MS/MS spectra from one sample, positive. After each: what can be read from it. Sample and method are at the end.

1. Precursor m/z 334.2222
89.060 5 <C4H9O2+>
97.102 5 <C7H13+>
117.055 3
125.096 5 <C8H13O+>
135.065 7 <C5H11O4+>
160.060 26 <C6H10NO4+>
178.071 6 <C6H12NO5+>
215.128 100 <C11H19O4+>
216.131 15
274.128 3
334.222 30 <precursor>
Interpretation: Likely formula C16H31NO6 ([M+H]+, ion C16H32NO6+). A better scan would help confirm this. (p = 0.90). Eluted at 139 s.
Possible structures for C16H31NO6 [M+H]+ (probability): O=C(O)CNC(=O)CCCCCCCC(O)C(O)CCCCO (in silico) (12%) | other (88%)

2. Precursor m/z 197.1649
81.070 23 <C6H9+>
93.070 19 <C7H9+>
95.050 36 <C6H7O+>
95.086 23 <C7H11+>
99.045 9
105.070 8 <C8H9+>
107.086 14 <C8H11+>
109.065 13 <C7H9O+>
109.102 14 <C8H13+>
111.081 11 <C7H11O+>
123.044 21
123.081 9 <C8H11O+>
123.117 7 <C9H15+>
133.101 16
135.080 14
137.060 10
137.096 20 <C9H13O+>
137.132 42 <C10H17+>
139.075 11
140.047 100
151.112 10 <C10H15O+>
153.091 15
154.123 9 <C9H16NO+>
155.070 25
163.075 8
179.107 13
181.086 12
197.165 71 <precursor>
Interpretation: Likely formula C11H20N2O ([M+H]+, ion C11H21N2O+). A better scan would help confirm this. (p = 0.72). Eluted at 139 s.

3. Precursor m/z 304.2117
83.086 2
86.097 3
97.102 5 <C7H13+>
107.086 2
125.096 6 <C8H13O+>
171.113 2
215.128 100 <C11H19O4+>
216.131 15
301.005 2
304.212 34 <precursor>
Interpretation: Likely formula C15H30NO5 ([M]+, ion C15H30NO5+). (p = 0.78). Eluted at 140 s.
Possible structures for C15H30NO5 [M]+ (probability): C[N+](C)(CCO)CCOC(=O)CCCCCCCC(=O)O (in silico) (18%) | other (82%)

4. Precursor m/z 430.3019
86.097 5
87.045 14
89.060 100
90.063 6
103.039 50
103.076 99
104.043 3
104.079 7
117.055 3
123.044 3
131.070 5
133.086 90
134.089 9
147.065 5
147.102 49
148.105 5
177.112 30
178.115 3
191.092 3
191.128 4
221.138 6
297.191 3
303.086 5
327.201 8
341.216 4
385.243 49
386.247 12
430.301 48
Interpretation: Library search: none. No formula scored well. By mass alone: 103.076 C5H11O2+, 103.039 C4H7O3+, 89.060 C4H9O2+, 87.045 C4H7O2+. Commonly read as 89.060 (polyethylene glycol unit), though other structures fit. Eluted at 140 s.

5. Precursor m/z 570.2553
181.049 4 <C9H9O4+>
189.091 10 <C12H13O2+>
201.091 3
219.102 100 <C13H15O3+>
220.105 16
Interpretation: [M+NH4]+ of C27H36O12; a weak lead is 5'-Methoxyisolariciresinol 3alpha-O-beta-glucopyranoside, COc1cc2c(cc1O)C(c1cc(OC)c(O)c(OC)c1)C(COC1OC(CO)C(O)C(O)C1O)C(CO)C2 or something close to it. Class: Lignan glycosides. (p = 0.53). Eluted at 142 s.
Possible structures for C27H36O12 [M+NH4]+ (probability): 5'-Methoxyisolariciresinol 3alpha-O-beta-glucopyranoside, COc1cc2c(cc1O)C(c1cc(OC)c(O)c(OC)c1)C(COC1OC(CO)C(O)C(O)C1O)C(CO)C2 (18%) | Lyoniside, COc1cc(C2c3c(cc(OC)c(O)c3OC)CC(CO)C2COC2OCC(O)C(O)C2O)cc(OC)c1O (13%) | other (69%)

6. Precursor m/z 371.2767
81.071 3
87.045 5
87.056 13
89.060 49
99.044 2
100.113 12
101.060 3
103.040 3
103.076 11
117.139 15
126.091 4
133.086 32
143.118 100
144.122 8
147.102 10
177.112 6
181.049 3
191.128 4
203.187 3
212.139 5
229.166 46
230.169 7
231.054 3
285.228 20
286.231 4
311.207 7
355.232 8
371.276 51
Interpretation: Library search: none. No formula scored well. By mass alone: 117.139 C6H17N2+, 103.076 C5H11O2+, 100.113 C6H14N+, 89.060 C4H9O2+, 87.056 C3H7N2O+. Commonly read as 89.060 (polyethylene glycol unit), though other structures fit. Eluted at 142 s.

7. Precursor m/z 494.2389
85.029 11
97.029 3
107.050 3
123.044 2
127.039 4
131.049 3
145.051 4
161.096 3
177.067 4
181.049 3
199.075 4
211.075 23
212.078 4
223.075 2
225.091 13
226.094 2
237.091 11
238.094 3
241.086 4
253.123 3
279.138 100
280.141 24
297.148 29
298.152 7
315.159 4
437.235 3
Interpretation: Likely formula C25H32O9 ([M+NH4]+, ion C25H36NO9+). Eluted at 144 s.

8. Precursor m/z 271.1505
81.071 5 <C6H9+>
93.070 2 <C7H9+>
95.049 2 <C6H7O+>
95.086 5 <C7H11+>
97.065 3 <C6H9O+>
99.045 3 <C5H7O2+>
109.065 2 <C7H9O+>
109.102 2 <C8H13+>
111.081 2 <C7H11O+>
123.081 2 <C8H11O+>
125.096 2 <C8H13O+>
135.081 3 <C9H11O+>
137.133 21 <C10H17+>
138.136 3
149.096 2 <C10H13O+>
159.081 3
175.112 2 <C12H15O+>
181.050 2
182.154 3
193.050 2
193.122 3 <C12H17O2+>
195.101 2
199.180 2
217.122 2
219.101 2
235.133 3
253.142 2 <C12H22NaO4+>
271.151 100 <precursor>
Interpretation: Ion formula probably C12H24NaO5+. A better scan would help confirm this. (p = 0.80). Eluted at 144 s.

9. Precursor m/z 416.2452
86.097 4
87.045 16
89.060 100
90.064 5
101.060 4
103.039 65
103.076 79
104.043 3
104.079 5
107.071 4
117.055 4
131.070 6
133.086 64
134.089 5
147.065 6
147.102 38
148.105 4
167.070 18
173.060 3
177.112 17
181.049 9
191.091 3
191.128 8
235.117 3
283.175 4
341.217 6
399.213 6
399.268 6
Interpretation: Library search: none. Candidate ion formulas, none certain: C21H38NO5S+ (86% of fragment height); C24H34NO5+ (83% of fragment height). By mass alone: 103.076 C5H11O2+, 103.039 C4H7O3+, 89.060 C4H9O2+, 87.045 C4H7O2+. Commonly read as 89.060 (polyethylene glycol unit), though other structures fit. Eluted at 145 s.

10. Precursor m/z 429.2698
86.097 2
87.045 10 <C4H7O2+>
89.060 99 <C4H9O2+>
90.064 5
103.040 8 <C4H7O3+>
103.076 100 <C5H11O2+ from *CCOCCOC>
104.079 7
107.071 2
113.071 2
117.055 3
130.097 5
131.070 3
133.086 55
134.089 4
147.102 27 <C7H15O3+ from *CCOCCOCCOC>
148.105 2
177.112 11
272.208 4
Interpretation: [M+H]+ of C19H40O10, probably nonaethylene glycol monomethyl ether, COCCOCCOCCOCCOCCOCCOCCOCCOCCO. Class: Organooxygen compounds. (p = 0.76). Eluted at 145 s.
Possible structures for C19H40O10 [M+H]+ (probability): nonaethylene glycol monomethyl ether, COCCOCCOCCOCCOCCOCCOCCOCCOCCO (76%) | other (24%)

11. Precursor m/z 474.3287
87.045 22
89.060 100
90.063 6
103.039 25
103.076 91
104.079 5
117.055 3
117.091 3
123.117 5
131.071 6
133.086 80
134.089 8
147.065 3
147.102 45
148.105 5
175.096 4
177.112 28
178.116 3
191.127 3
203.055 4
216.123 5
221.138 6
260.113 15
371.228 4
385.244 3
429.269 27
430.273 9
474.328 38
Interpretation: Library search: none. No formula scored well. By mass alone: 103.076 C5H11O2+, 103.039 C4H7O3+, 89.060 C4H9O2+, 87.045 C4H7O2+. Commonly read as 89.060 (polyethylene glycol unit), though other structures fit. Eluted at 145 s.

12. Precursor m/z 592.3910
87.045 12 <C4H7O2+>
89.060 100 <C4H9O2+>
90.064 5
107.071 2
117.091 2
131.070 5 <C6H11O3+>
133.086 82
134.089 6
137.060 5 <C8H9O2+>
175.096 3
177.112 30
178.115 3
221.138 4 <C10H21O5+>
283.175 3
547.333 14 <C24H51O13+>
548.336 5
592.390 13 <precursor>
Interpretation: Likely formula C26H54O13 ([M+NH4]+, ion C26H58NO13+). Class: Organooxygen compounds. (p = 0.77). Eluted at 146 s.
Possible structures for C26H54O13 [M+NH4]+ (probability): CCOCCOCCOCCOCCOCCOCCOCCOCCOCCOCCOCCOCCO (43%) | OCCOCCOCCOCCOCCOCCCCOCCOCCOCCOCCOCCOCCO (5%) | other (52%)

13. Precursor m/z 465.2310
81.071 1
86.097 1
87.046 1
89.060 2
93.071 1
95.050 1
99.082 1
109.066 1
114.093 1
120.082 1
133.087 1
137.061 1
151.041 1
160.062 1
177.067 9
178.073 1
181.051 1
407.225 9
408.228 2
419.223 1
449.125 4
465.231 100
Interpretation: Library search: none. No formula scored well. By mass alone: 137.061 C8H9O2+, 120.082 C8H10N+, 89.060 C4H9O2+, 86.097 C5H12N+. Commonly read as 89.060 (polyethylene glycol unit), though other structures fit. Eluted at 146 s.

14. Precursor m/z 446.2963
87.045 6 <C4H7O2+>
89.060 84 <C4H9O2+>
90.064 4
103.076 100 <C5H11O2+ from *CCOCCOC>
104.079 7
117.091 2
133.086 57
134.089 5
147.102 41 <C7H15O3+ from *CCOCCOCCOC>
148.105 4
177.112 17
178.115 2
191.128 3
221.138 3
341.217 2
385.243 2
429.269 19 <C19H41O10+>
430.273 5
446.296 3 <precursor>
Interpretation: [M+NH4]+ of C19H40O10, probably nonaethylene glycol monomethyl ether, COCCOCCOCCOCCOCCOCCOCCOCCOCCO. Class: Organooxygen compounds. (p = 0.73). Eluted at 146 s.
Possible structures for C19H40O10 [M+NH4]+ (probability): nonaethylene glycol monomethyl ether, COCCOCCOCCOCCOCCOCCOCCOCCOCCO (73%) | other (27%)

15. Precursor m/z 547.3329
87.045 14 <C4H7O2+>
89.060 100 <C4H9O2+ from *CCOCCO>
90.063 5
103.039 32 <C4H7O3+>
103.076 2
107.071 3
131.070 5 <C6H11O3+>
133.086 57
134.089 4
147.065 4
175.097 2
177.112 14
191.091 2
235.117 2
Interpretation: [M+H]+ of C24H50O13, probably dodecaethylene glycol, OCCOCCOCCOCCOCCOCCOCCOCCOCCOCCOCCOCCO. Class: Organooxygen compounds. (p = 0.82). Eluted at 147 s.
Possible structures for C24H50O13 [M+H]+ (probability): dodecaethylene glycol, OCCOCCOCCOCCOCCOCCOCCOCCOCCOCCOCCOCCO (82%) | other (18%)

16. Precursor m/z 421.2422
81.071 1
87.045 1
89.060 2 <C4H9O2+>
95.050 1
99.045 1 <C5H7O2+>
107.049 1 <C7H7O+>
109.065 1 <C7H9O+>
114.093 1
123.046 1
131.051 1
137.060 1 <C8H9O2+>
139.041 1
139.077 1
151.077 1
161.060 1 <C10H9O2+>
163.076 2 <C10H11O2+>
165.091 1 <C10H13O2+>
167.070 12 <C9H11O3+>
179.073 1
181.088 1
187.078 1
189.093 1
193.086 3 <C11H13O3+>
219.105 1
249.112 1
290.161 9
291.164 1
421.241 100 <precursor>
Interpretation: Likely formula C18H38O9 ([M+Na]+, ion C18H38NaO9+). Class: Organooxygen compounds. Another ion of the same compound would help confirm this. (p = 0.87). Eluted at 147 s.

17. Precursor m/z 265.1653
85.065 12 <C5H9O+>
93.070 12 <C7H9+>
99.044 25 <C5H7O2+>
101.060 7 <C5H9O2+>
103.076 20 <C5H11O2+>
105.070 6 <C8H9+>
107.086 8 <C8H11+>
109.065 9 <C7H9O+>
117.091 12 <C6H13O2+>
119.086 6 <C9H11+>
121.101 11 <C9H13+>
123.081 8 <C8H11O+>
127.076 6 <C7H11O2+>
131.070 100 <C6H11O3+>
132.074 9
145.101 8 <C11H13+>
147.081 6 <C10H11O+>
149.096 9 <C10H13O+>
161.096 6 <C11H13O+>
167.107 8 <C10H15O2+>
187.112 6
189.091 7
189.127 8
191.106 7
205.122 6
231.138 8
247.133 7
249.116 18
Interpretation: Ion formula probably C12H25O6+. (p = 0.61). Eluted at 148 s.
Possible structures for C12H24O6 [M+H]+ (probability): CC(O)COC(C)COC(C)COC(C)C(=O)O (in silico) (9%) | 2-[2-(2-hydroxypropoxy)propoxy]propyl 2-hydroxypropanoate, CC(O)COC(C)COC(C)COC(=O)C(C)O (7%) | 18-Crown-6, C1COCCOCCOCCOCCOCCO1 (3%) | other (81%)

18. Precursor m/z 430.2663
86.097 7
87.045 100 <C4H7O2+>
88.048 5
89.060 66 <C4H9O2+>
90.064 4
99.044 5 <C5H7O2+>
101.060 3
103.039 55 <C4H7O3+>
103.076 27 <C5H11O2+>
104.043 4
107.070 2
113.071 6
114.092 3
117.055 18 <C5H9O3+>
130.098 9
131.070 6 <C6H11O3+>
132.102 4
133.086 40
134.089 4
143.118 4
147.065 6 <C6H11O4+>
147.102 11 <C7H15O3+>
156.076 2
177.112 10
191.092 3
191.127 2
272.207 3
413.237 8 <C18H37O10+>
Interpretation: Tentatively CCOC(=O)COCCOCCOCCOCCOCCOCCOCCO (C18H36O10, [M+NH4]+). Class: Carboxylic acids and derivatives. (p = 0.65). Eluted at 149 s.
Possible structures for C18H36O10 [M+NH4]+ (probability): CCOC(=O)COCCOCCOCCOCCOCCOCCOCCO (65%) | COC(=O)CCOCCOCCOCCOCCOCCOCCOCCO (5%) | other (30%)

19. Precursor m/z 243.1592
81.070 21 <C6H9+>
83.086 14 <C6H11+>
85.065 24 <C5H9O+>
95.086 21 <C7H11+>
97.102 20 <C7H13+>
98.097 14
99.045 29 <C5H7O2+>
101.060 25 <C5H9O2+>
107.086 52 <C8H11+>
119.086 15 <C9H11+>
123.081 22 <C8H11O+>
125.096 58 <C8H13O+>
129.055 17 <C6H9O3+>
137.132 17 <C10H17+>
143.107 44 <C8H15O2+>
147.080 18 <C10H11O+>
161.096 28 <C11H13O+>
165.091 14 <C10H13O2+>
179.107 43 <C11H15O2+>
180.138 19
183.102 40 <C10H15O3+>
189.091 15
207.102 100
208.105 15
225.112 15
225.160 52
226.143 22
226.163 17
Interpretation: Likely formula C13H22O4 ([M+H]+, ion C13H23O4+). (p = 0.88). Eluted at 149 s.

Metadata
Listed for the study as a whole: Homo sapiens, environmental samples
Acquired on: Orbitrap (Q-Exactive)
Study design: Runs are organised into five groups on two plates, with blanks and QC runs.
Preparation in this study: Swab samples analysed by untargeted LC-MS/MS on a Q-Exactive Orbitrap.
Sample metadata: material: swab
Repository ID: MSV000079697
